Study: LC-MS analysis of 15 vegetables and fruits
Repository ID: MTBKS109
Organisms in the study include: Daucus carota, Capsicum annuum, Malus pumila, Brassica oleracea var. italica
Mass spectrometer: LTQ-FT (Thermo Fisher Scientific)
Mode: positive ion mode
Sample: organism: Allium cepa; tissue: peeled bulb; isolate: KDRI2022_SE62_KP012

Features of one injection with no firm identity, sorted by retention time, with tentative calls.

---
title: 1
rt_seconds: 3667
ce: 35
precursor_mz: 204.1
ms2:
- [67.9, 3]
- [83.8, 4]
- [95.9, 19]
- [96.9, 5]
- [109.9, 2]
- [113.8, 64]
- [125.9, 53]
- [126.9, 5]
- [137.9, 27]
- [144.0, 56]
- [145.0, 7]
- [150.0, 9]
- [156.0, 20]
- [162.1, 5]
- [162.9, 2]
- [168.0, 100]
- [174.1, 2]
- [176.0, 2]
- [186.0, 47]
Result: Best ion formula, uncertain: C8H14NO5+. This spectrum alone may not be enough to confirm it.

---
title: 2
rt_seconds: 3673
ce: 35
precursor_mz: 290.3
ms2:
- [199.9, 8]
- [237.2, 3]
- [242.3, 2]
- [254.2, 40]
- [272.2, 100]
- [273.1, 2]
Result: Best ion formula, uncertain: C16H36NO3+. This spectrum alone may not be enough to confirm it.

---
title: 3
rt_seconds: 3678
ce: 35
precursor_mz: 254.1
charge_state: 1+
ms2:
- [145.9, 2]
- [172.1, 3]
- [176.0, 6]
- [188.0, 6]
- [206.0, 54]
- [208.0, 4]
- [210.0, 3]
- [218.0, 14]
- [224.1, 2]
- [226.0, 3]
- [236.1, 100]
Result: Best ion formula, uncertain: C12H16NO5+. This spectrum alone may not be enough to confirm it.

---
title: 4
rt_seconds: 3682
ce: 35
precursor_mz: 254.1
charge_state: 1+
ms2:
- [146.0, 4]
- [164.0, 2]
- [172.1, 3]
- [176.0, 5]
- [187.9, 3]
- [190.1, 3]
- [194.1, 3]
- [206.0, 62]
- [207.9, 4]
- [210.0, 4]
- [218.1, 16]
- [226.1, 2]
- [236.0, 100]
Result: Best ion formula, uncertain: C12H16NO5+. This spectrum alone may not be enough to confirm it.

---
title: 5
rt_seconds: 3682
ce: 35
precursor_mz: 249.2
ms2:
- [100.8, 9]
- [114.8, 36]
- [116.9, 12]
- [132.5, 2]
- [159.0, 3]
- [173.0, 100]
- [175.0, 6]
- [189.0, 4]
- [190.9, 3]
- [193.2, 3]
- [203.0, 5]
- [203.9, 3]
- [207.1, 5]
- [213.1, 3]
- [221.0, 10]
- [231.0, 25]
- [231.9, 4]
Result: Best ion formula, uncertain: C13H29O4+. This spectrum alone may not be enough to confirm it.

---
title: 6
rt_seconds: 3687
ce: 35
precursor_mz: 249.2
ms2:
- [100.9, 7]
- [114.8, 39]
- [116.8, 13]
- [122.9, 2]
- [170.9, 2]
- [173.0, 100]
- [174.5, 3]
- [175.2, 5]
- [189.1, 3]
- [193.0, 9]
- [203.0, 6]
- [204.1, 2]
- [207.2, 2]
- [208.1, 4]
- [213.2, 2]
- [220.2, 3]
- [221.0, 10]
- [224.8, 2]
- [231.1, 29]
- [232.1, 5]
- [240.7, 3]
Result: Best ion formula, uncertain: C13H29O4+. This spectrum alone may not be enough to confirm it.

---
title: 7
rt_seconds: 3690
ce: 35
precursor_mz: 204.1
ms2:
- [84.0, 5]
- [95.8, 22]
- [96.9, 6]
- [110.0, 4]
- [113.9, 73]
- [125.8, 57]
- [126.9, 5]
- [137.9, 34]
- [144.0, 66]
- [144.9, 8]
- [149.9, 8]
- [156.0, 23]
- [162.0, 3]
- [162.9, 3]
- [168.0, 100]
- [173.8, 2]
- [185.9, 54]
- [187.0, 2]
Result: Best ion formula, uncertain: C8H14NO5+. This spectrum alone may not be enough to confirm it.

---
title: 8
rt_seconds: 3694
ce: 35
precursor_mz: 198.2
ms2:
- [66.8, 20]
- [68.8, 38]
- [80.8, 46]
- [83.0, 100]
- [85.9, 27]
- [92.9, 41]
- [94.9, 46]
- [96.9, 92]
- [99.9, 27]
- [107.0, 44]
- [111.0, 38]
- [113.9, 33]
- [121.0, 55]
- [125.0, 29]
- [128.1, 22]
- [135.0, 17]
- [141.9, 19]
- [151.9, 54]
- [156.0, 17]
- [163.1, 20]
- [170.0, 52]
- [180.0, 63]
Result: Best ion formula, uncertain: C12H24NO+. This spectrum alone may not be enough to confirm it.
